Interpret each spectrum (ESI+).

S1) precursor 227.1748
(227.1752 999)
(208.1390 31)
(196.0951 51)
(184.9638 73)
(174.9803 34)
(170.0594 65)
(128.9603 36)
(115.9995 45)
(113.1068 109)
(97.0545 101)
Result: Ion formula probably C12H23N2O2+. This scan alone may not settle the call. Observed at 117 s.

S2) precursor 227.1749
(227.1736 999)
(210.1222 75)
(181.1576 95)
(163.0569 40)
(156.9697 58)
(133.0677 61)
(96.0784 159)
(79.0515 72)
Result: Ion formula probably C12H23N2O2+. This scan alone may not settle the call. Observed at 119 s.

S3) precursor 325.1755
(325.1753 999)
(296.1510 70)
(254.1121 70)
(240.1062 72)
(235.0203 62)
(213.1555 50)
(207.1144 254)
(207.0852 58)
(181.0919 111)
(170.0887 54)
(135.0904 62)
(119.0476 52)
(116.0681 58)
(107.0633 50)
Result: Ion formula probably C16H25N2O5+. This scan alone may not settle the call. Observed at 125 s.

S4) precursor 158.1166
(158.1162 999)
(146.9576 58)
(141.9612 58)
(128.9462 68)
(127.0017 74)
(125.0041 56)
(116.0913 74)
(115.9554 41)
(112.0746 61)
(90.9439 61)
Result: Ion formula probably C8H16NO2+. This scan alone may not settle the call. Observed at 131 s.

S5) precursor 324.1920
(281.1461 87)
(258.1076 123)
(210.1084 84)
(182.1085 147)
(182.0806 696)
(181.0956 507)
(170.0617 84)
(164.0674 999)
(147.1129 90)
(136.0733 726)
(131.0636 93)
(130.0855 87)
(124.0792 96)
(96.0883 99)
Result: Ion formula probably C16H26N3O4+. This scan alone may not settle the call. Observed at 131 s.

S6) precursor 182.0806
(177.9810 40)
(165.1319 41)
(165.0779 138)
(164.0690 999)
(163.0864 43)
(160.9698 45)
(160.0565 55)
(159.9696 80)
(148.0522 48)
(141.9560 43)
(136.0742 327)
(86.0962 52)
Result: C9H12NO3+; most likely C9H11NO3 as [M+H]+. No structure assigned. This scan alone may not settle the call. Observed at 132 s.
Peaks: 136.0742 C8H10NO+ loss of CH2O2; 164.0690 C9H10NO2+ loss of H2O; 165.0779 C9H11NO2+•

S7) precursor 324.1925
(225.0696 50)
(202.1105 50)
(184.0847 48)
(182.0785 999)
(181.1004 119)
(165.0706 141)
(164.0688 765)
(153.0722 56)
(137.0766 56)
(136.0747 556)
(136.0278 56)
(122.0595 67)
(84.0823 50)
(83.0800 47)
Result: C16H26N3O4+; most likely C16H25N3O4 as [M+H]+. No structure assigned. This scan alone may not settle the call. Observed at 132 s.
Candidates for C16H25N3O4 [M+H]+, with the chance of each: CN(C)c1ccc(C(=O)NCCCCCCC(=O)NO)cc1O (in silico): 8%; CN(C)c1ccc(C(=O)NCCCCCCC(=O)NO)c(O)c1 (in silico): 3%; none of these: 89%
Peaks: 122.0595 C7H8NO+; 136.0747 C8H10NO+; 164.0688 C9H10NO2+; 181.1004 C14H13+

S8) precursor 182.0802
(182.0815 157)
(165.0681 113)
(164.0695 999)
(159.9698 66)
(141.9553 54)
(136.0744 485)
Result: C9H12NO3+; most likely C9H11NO3 as [M+H]+. No structure assigned. This scan alone may not settle the call. Observed at 133 s.
Peaks: 136.0744 C8H10NO+ loss of CH2O2; 164.0695 C9H10NO2+ loss of H2O; 182.0815 precursor

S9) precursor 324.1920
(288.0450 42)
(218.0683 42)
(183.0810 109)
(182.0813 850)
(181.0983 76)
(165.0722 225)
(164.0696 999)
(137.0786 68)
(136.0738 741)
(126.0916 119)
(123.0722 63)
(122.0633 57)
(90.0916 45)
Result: C16H26N3O4+; most likely C16H25N3O4 as [M+H]+. No structure assigned. This scan alone may not settle the call. Observed at 133 s.
Candidates for C16H25N3O4 [M+H]+, with the chance of each: CN(C)c1ccc(C(=O)NCCCCCCC(=O)NO)cc1O (in silico): 8%; CN(C)c1ccc(C(=O)NCCCCCCC(=O)NO)c(O)c1 (in silico): 3%; none of these: 89%
Peaks: 90.0916 C4H12NO+; 136.0738 C8H10NO+; 164.0696 C9H10NO2+

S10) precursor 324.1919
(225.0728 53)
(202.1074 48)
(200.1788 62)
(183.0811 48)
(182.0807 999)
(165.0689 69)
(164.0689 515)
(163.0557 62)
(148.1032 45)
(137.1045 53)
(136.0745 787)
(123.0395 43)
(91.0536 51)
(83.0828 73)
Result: Ion formula probably C16H26N3O4+. Observed at 134 s.
Peaks: 91.0536 C7H7+; 123.0395 C2H7N2O4+; 136.0745 C8H10NO+; 164.0689 C9H10NO2+; 165.0689 C13H9+; 182.0807 C9H12NO3+; 202.1074 C9H16NO4+

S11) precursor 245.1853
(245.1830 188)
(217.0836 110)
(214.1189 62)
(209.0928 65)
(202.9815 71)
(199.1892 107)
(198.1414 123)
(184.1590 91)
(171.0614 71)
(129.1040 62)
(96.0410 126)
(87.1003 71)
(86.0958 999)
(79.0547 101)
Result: C12H25N2O3+; most likely C12H24N2O3 as [M+H]+. No structure assigned. Likely class: Carboxylic acids and derivatives. Observed at 134 s.
Candidates for C12H24N2O3 [M+H]+, with the chance of each: Leucylleucine, CC(C)CC(N)C(=O)NC(CC(C)C)C(=O)O: 13%; H-Leu-Ile-OH, CCC(C)C(NC(=O)C(N)CC(C)C)C(=O)O: 5%; none of these: 82%
Peaks: 79.0547 C6H7+; 86.0958 C5H12N+; 245.1830 precursor

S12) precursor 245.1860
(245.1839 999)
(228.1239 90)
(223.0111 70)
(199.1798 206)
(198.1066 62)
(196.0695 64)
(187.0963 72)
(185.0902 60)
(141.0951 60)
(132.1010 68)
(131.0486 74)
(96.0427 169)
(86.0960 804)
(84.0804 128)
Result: C12H25N2O3+; most likely C12H24N2O3 as [M+H]+. No structure assigned. Likely class: Carboxylic acids and derivatives. Observed at 134 s.
Candidates for C12H24N2O3 [M+H]+, with the chance of each: Leucylleucine, CC(C)CC(N)C(=O)NC(CC(C)C)C(=O)O: 23%; H-Leu-Ile-OH, CCC(C)C(NC(=O)C(N)CC(C)C)C(=O)O: 14%; H-Ile-Leu-OH, CCC(C)C(N)C(=O)NC(CC(C)C)C(=O)O: 5%; none of these: 58%
Peaks: 84.0804 C5H10N+; 86.0960 C5H12N+; 96.0427 C5H6NO+; 131.0486 C9H7O+; 132.1010 C6H14NO2+; 199.1798 C11H23N2O+ loss of CH2O2; 245.1839 precursor

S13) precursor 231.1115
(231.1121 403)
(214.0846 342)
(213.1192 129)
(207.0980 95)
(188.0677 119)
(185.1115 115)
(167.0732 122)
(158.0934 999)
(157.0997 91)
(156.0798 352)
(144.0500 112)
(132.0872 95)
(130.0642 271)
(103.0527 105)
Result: Ion formula probably C13H15N2O2+. Observed at 135 s.

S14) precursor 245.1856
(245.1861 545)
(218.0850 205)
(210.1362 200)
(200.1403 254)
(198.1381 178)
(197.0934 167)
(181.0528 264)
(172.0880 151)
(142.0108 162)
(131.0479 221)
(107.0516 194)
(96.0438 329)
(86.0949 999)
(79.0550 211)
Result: The ion is C12H25N2O3+. This scan alone may not settle the call. Observed at 135 s.

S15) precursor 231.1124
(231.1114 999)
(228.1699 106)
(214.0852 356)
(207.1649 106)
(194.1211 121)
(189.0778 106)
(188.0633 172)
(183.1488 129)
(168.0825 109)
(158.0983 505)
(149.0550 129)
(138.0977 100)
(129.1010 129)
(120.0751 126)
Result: The ion is C13H15N2O2+. Observed at 136 s.

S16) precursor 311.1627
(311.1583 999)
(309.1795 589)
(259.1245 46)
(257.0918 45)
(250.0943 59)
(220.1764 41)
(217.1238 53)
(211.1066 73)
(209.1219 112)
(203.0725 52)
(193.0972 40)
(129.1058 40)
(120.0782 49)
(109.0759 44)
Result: Small ions: 109.0759 C6H9N2+. Observed at 139 s.

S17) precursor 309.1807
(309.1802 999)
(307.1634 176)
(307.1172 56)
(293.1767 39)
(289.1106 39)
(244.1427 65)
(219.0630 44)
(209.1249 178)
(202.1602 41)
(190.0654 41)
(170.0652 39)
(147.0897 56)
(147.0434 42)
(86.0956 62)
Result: Ion formula probably C16H25N2O4+. This scan alone may not settle the call. Observed at 139 s.

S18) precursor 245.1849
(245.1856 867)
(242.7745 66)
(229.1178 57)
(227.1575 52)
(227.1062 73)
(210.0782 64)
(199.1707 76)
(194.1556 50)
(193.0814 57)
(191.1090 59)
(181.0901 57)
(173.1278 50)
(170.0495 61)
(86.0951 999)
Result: C12H25N2O3+; most likely C12H24N2O3 as [M+H]+. No structure assigned. Likely class: Carboxylic acids and derivatives. Observed at 140 s.
Candidates for C12H24N2O3 [M+H]+, with the chance of each: Leucylleucine, CC(C)CC(N)C(=O)NC(CC(C)C)C(=O)O: 10%; H-Leu-Ile-OH, CCC(C)C(NC(=O)C(N)CC(C)C)C(=O)O: 4%; none of these: 86%
Peaks: 86.0951 C5H12N+; 173.1278 C8H17N2O2+ loss of C4H8O; 245.1856 precursor

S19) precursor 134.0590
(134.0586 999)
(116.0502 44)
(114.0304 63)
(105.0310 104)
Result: Ion formula probably C8H8NO+. This scan alone may not settle the call. Observed at 142 s.

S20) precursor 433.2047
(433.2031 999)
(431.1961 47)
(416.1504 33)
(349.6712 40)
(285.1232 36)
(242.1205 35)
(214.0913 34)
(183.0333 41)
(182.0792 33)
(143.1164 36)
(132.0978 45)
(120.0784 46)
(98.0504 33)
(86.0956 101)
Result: Small ions: 86.0956 C5H12N+. Possible markers: 86.0956 (leucine or isoleucine immonium). Observed at 142 s.

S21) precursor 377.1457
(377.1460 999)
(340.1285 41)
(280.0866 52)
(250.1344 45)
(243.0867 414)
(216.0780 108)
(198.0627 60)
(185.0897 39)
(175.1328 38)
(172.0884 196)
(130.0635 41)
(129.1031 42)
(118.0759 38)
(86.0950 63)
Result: Small ions: 130.0635 C9H8N+, 86.0950 C5H12N+. Possible markers: 86.0950 (leucine or isoleucine immonium). Observed at 143 s.

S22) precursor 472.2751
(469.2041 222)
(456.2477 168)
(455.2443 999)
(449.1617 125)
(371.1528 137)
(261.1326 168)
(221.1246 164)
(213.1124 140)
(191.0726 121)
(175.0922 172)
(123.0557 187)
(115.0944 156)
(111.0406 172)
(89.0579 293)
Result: The ion is C20H42NO11+. This scan alone may not settle the call. Observed at 146 s.

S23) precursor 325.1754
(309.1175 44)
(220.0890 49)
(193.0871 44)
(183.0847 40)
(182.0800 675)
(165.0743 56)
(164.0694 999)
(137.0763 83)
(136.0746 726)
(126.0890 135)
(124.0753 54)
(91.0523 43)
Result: C16H25N2O5+; most likely C16H24N2O5 as [M+H]+. No structure assigned. This scan alone may not settle the call. Observed at 152 s.
Peaks: 124.0753 C7H10NO+; 136.0746 C8H10NO+; 164.0694 C9H10NO2+; 182.0800 C9H12NO3+

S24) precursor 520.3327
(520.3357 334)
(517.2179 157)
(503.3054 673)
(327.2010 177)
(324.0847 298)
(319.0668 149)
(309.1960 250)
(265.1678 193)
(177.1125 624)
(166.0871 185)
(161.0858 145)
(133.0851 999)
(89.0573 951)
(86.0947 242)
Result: [M+NH4]+ of C22H46O12, probably undecaethylene glycol, OCCOCCOCCOCCOCCOCCOCCOCCOCCOCCOCCO. Observed at 152 s.

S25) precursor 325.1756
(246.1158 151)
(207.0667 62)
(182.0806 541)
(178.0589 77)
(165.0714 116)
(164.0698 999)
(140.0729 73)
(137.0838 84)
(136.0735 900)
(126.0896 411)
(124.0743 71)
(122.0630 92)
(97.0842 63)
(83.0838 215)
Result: C16H25N2O5+; most likely C16H24N2O5 as [M+H]+. No structure assigned. This scan alone may not settle the call. Observed at 153 s.
Peaks: 124.0743 C7H10NO+; 126.0896 C7H12NO+; 164.0698 C9H10NO2+; 182.0806 C9H12NO3+

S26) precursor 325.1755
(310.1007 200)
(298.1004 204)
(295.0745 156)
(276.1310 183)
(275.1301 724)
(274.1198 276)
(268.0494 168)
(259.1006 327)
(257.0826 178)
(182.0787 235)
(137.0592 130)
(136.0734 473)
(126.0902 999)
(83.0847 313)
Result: Ion formula probably C16H25N2O5+. This scan alone may not settle the call. Observed at 154 s.

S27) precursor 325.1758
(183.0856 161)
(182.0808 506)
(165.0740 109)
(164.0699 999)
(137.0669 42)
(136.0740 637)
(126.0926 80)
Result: Ion formula probably C16H25N2O5+. This scan alone may not settle the call. Observed at 158 s.
Peaks: 136.0740 C8H10NO+; 164.0699 C9H10NO2+; 182.0808 C9H12NO3+

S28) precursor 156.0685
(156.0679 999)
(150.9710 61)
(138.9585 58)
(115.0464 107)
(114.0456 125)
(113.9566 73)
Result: Ion formula probably C6H11N3P+. Observed at 158 s.

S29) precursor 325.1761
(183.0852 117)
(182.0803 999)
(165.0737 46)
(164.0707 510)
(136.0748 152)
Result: Ion formula probably C16H25N2O5+. This scan alone may not settle the call. Observed at 158 s.
Peaks: 136.0748 C8H10NO+; 182.0803 C9H12NO3+

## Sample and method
Organism or sample type: Homo sapiens
Acquired on: maXis
Method: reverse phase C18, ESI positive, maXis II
Extract: methanol-water (1:1)
Material: feces
Clinical group: healthy
Study: twin study
